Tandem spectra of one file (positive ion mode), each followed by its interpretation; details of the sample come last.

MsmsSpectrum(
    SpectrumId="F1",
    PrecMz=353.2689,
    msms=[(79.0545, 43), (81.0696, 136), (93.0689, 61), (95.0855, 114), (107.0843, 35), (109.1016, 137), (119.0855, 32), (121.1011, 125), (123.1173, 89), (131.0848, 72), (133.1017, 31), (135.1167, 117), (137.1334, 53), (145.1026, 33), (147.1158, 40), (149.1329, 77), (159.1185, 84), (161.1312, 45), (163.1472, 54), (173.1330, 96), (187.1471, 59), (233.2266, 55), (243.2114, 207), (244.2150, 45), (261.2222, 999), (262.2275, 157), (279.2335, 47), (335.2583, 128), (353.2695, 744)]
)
Ion formula C21H37O4+; adduct and structure open. RT = 6.3 min

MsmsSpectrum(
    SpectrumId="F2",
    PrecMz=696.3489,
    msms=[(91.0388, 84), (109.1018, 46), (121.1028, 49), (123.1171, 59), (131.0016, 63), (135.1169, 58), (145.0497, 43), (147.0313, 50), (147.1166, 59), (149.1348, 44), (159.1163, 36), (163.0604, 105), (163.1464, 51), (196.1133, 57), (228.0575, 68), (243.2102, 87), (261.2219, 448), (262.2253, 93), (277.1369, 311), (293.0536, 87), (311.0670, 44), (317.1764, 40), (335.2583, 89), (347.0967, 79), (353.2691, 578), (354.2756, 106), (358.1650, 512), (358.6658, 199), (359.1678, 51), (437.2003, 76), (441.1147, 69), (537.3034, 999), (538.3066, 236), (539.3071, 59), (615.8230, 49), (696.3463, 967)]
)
Low-mass fragments fit 163.0604 C6H11O5+, 147.1166 C11H15+, 135.1169 C10H15+, 123.1171 C9H15+, 91.0388 C3H7O3+. Formula candidates: C35H51N3NaO10+ (92% of fragment height). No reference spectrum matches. RT = 6.3 min

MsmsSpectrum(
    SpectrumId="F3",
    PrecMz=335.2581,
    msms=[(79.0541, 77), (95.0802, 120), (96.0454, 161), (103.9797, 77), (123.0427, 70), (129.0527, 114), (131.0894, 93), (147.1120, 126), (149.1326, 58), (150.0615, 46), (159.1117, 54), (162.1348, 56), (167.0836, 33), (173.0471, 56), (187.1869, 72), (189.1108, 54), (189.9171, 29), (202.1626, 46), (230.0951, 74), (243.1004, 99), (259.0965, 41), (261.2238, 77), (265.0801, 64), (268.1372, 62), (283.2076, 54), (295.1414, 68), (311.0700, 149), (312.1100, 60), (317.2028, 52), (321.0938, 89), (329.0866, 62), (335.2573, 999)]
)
Ion formula probably C21H35O3+. RT = 6.3 min

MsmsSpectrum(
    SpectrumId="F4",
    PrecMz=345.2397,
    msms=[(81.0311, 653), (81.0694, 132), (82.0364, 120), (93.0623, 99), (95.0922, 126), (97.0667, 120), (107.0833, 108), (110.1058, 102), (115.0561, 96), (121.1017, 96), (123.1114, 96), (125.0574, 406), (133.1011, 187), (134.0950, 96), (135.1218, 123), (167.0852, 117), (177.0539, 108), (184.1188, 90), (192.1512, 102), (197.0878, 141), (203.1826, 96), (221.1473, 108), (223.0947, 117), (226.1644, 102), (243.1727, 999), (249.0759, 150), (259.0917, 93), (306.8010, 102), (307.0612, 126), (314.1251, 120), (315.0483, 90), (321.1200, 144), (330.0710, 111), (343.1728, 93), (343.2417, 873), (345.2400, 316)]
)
Ion formula probably C20H34NaO3+. RT = 6.4 min

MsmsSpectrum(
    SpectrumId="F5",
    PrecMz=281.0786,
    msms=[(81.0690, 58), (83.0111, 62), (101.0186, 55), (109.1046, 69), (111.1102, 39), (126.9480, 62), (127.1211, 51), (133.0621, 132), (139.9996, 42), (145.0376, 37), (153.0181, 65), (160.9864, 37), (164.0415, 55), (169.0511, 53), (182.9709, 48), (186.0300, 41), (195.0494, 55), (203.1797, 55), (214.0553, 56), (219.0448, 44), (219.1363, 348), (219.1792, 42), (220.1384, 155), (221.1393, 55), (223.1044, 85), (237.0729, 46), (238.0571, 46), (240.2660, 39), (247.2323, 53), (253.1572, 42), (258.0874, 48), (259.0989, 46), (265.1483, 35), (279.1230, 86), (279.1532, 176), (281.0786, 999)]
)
Ion formula probably C15H14NaO4+. This scan alone may not settle the call. RT = 6.4 min

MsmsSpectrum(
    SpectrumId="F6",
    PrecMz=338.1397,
    msms=[(81.0710, 77), (96.0440, 999, "C5H6NO+"), (102.0606, 89), (107.0842, 93), (109.0266, 66), (114.0972, 68), (115.0561, 81), (119.0492, 66, "C8H7O+"), (122.1041, 70), (123.0395, 155), (126.0949, 66), (131.0362, 74), (135.0724, 70), (137.0558, 74), (143.0937, 72), (152.1131, 64), (173.0618, 70), (173.1296, 66), (186.0704, 66), (201.0670, 93), (202.0597, 97), (203.1132, 77), (210.0714, 68), (216.0512, 95), (221.1167, 62), (223.0905, 62), (243.1093, 168), (252.1099, 99), (263.1856, 81), (271.2993, 79), (287.0751, 66), (310.0720, 81), (312.1293, 68), (318.2423, 68), (321.2432, 79), (338.1368, 308, "C20H20NO4+ precursor")]
)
Ion formula probably C20H20NO4+. This scan alone may not settle the call. (p = 0.74). RT = 6.4 min

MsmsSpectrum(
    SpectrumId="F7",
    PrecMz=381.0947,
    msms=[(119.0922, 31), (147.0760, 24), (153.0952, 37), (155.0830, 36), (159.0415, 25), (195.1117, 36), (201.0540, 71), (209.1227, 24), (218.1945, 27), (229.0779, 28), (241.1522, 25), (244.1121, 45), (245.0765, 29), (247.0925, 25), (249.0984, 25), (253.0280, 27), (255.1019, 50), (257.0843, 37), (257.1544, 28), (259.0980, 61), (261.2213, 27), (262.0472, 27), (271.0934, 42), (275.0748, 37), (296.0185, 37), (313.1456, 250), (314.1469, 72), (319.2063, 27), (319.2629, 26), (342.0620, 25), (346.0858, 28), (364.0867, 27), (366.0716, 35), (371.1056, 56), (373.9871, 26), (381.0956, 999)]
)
Ion formula probably C19H18NaO7+. This scan alone may not settle the call. RT = 6.4 min

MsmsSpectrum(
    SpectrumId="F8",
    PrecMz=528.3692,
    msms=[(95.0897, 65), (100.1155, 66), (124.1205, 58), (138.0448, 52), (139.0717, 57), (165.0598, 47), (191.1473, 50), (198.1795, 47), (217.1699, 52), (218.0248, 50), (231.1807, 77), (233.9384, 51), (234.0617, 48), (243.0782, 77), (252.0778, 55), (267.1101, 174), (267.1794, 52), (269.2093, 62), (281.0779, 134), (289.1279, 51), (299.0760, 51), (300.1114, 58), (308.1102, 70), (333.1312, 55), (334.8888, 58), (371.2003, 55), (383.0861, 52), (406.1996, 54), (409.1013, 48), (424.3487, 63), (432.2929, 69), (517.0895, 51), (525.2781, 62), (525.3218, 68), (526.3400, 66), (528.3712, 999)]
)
Ion formula probably C32H50NO5+. This scan alone may not settle the call. RT = 6.4 min

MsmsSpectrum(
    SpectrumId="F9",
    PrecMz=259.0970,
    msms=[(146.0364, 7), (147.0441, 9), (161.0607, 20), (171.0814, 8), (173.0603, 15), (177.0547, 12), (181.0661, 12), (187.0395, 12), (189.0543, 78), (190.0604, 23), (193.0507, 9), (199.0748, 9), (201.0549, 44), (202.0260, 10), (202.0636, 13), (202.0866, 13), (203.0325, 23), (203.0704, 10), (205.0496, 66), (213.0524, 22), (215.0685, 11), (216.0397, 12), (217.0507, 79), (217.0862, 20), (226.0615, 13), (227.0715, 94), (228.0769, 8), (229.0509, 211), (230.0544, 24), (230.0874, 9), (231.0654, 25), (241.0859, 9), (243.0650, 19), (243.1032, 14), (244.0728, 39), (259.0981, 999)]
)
Losses from the precursor: C2H4 to 231.0654, CH4O to 227.0715, C3H6 to 217.0507. Formula: undetermined. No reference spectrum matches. RT = 6.5 min

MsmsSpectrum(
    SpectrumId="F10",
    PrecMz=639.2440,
    msms=[(183.1100, 120), (193.0833, 108), (262.9601, 120), (266.0406, 115, "C10H8N3O6+"), (270.0593, 106, "C9H10N4O6+•"), (275.2109, 133), (276.1339, 123, "C14H18N3O3+"), (286.0842, 137), (286.9916, 508), (305.0093, 113), (328.0904, 108, "C13H16N2O8+•"), (371.1108, 238, "C18H17N3O6+•"), (382.1823, 108), (408.1913, 135, "C23H26N3O4+"), (410.0903, 538, "C24H14N2O5+•"), (411.1109, 282, "C25H17NO5+•"), (412.0885, 133, "C20H16N2O8+•"), (429.1163, 130, "C20H19N3O8+•"), (433.1849, 137, "C23H29O8+"), (435.1782, 133, "C24H25N3O5+•"), (437.1910, 123), (463.1726, 147, "C25H25N3O6+•"), (464.1734, 118, "C29H24N2O4+•"), (474.1682, 123), (476.1388, 108, "C32H18N3O2+"), (484.5150, 113), (493.1854, 118), (535.2139, 125), (537.2245, 135), (561.2028, 152, "C34H29N2O6+ (loss of CH6N2O2)"), (577.1922, 120), (579.2184, 209), (593.2394, 113, "C34H33N4O6+ (loss of CH2O2)"), (624.2126, 312), (636.2557, 140), (639.2441, 999, "C35H35N4O8+ precursor")]
)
Ion formula probably C35H35N4O8+. This scan alone may not settle the call. (p = 0.79). RT = 6.5 min

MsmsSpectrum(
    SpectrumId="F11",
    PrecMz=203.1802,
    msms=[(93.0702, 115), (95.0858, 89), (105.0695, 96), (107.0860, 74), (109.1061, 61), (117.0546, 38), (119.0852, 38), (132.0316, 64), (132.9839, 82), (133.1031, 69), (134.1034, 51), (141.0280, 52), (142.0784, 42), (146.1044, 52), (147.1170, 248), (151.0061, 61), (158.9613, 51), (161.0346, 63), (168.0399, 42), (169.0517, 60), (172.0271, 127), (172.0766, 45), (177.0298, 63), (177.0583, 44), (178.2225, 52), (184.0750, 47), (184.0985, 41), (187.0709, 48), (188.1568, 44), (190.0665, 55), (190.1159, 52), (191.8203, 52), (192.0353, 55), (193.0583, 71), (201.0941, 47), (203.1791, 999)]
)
Ion formula C15H23+; adduct and structure open. This scan alone may not settle the call. RT = 6.6 min

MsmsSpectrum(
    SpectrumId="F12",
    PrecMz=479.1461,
    msms=[(99.0469, 64), (117.0680, 45), (119.9747, 46), (121.0277, 52, "C7H5O2+"), (121.1011, 45, "C9H13+"), (139.0379, 51, "C7H7O3+"), (172.1206, 47), (181.0513, 45), (186.0896, 45), (199.0721, 47, "C11H12NaO2+"), (213.1277, 49, "C15H17O+"), (225.9880, 47), (229.0810, 45), (251.0672, 999, "C14H12NaO3+"), (251.1570, 88), (252.0670, 236), (253.0798, 45), (257.0758, 56), (269.0817, 200, "C16H13O4+"), (269.2182, 101), (271.1371, 47), (290.0932, 47), (294.0726, 45), (305.0649, 45), (316.0755, 52), (323.0056, 45), (337.1995, 50), (345.0560, 47), (355.0605, 58), (360.2338, 47), (363.2531, 45), (372.0987, 45), (380.1139, 56), (411.0654, 55), (416.0941, 50), (441.1156, 62)]
)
Ion formula C28H24NaO6+; adduct and structure open. This scan alone may not settle the call. (p = 0.97). RT = 6.6 min

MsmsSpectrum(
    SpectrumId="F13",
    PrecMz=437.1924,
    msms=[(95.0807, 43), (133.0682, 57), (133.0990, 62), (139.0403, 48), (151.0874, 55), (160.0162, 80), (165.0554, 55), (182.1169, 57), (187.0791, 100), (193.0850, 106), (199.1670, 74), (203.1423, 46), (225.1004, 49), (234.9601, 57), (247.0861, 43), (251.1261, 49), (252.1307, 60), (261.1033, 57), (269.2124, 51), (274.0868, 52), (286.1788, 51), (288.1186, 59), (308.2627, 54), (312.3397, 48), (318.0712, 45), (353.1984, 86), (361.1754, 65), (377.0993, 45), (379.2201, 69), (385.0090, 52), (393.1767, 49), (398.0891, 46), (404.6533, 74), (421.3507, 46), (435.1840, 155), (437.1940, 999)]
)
Ion formula probably C24H30NaO6+. This scan alone may not settle the call. RT = 6.6 min

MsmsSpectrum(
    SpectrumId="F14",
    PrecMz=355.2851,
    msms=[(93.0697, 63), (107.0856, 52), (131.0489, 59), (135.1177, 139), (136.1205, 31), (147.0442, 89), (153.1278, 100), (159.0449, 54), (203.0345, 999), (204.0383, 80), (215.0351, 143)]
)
Ion formula probably C21H39O4+. This scan alone may not settle the call. Some main peaks are unassigned, so the spectrum may be mixed. RT = 6.6 min

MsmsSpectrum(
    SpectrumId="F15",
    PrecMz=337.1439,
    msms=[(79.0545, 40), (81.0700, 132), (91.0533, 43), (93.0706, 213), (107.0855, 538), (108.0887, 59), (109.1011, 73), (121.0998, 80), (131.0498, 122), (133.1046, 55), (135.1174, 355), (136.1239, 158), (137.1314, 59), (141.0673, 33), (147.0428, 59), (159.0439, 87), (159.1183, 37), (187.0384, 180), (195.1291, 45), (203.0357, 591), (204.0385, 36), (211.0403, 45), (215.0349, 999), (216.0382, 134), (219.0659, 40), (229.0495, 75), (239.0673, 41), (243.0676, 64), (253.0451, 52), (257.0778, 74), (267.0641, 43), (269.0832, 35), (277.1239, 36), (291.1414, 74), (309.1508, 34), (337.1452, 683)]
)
Ion formula C21H21O4+; adduct and structure open. RT = 6.6 min

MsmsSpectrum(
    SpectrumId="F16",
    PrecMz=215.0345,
    msms=[(95.0871, 13), (98.0179, 25), (104.0580, 20), (121.0267, 20), (129.0668, 20), (131.0490, 362, "C9H7O+ (loss of C3O3)"), (132.0501, 44), (134.0182, 16), (139.0058, 24), (143.0249, 17), (143.0470, 27), (147.0451, 22), (152.0305, 32), (153.0672, 20), (157.0185, 17), (159.0443, 354, "C10H7O2+ (loss of C2O2)"), (160.0498, 33), (161.0351, 19), (170.0424, 16), (170.0710, 16), (170.2228, 17), (173.0264, 23), (177.0567, 23), (179.0432, 14), (181.0898, 19), (182.0338, 16), (182.9159, 18), (185.0617, 27), (187.0397, 395, "C11H7O3+ (loss of CO)"), (188.0446, 87), (191.0692, 19), (192.0986, 18), (206.0556, 18), (211.0794, 16), (213.0582, 16), (215.0346, 999, "C12H7O4+ precursor")]
)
Ion formula probably C12H7O4+. This scan alone may not settle the call. (p = 0.89). RT = 6.6 min.
Possible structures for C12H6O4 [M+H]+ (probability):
- dibenzo[1,4]dioxine-2,3-dione, O=c1cc2oc3ccccc3oc-2cc1=O 17%
- benzo[h][1,4]benzodioxine-2,3-dione, O=c1oc2ccc3ccccc3c2oc1=O 9%
- 4,7-dihydroxyacenaphthylene-1,2-dione, O=C1C(=O)c2cc(O)cc3cc(O)cc1c23 3%
- something else 71%

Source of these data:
Species: Citrus sinensis
Instrument: maXis 4G
Study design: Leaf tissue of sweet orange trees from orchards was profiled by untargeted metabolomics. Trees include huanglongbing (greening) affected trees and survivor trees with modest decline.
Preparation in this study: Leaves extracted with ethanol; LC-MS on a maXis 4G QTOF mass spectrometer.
Material: leaf
Method: maXis 4G LC-MS
Extract: ethanol
Title: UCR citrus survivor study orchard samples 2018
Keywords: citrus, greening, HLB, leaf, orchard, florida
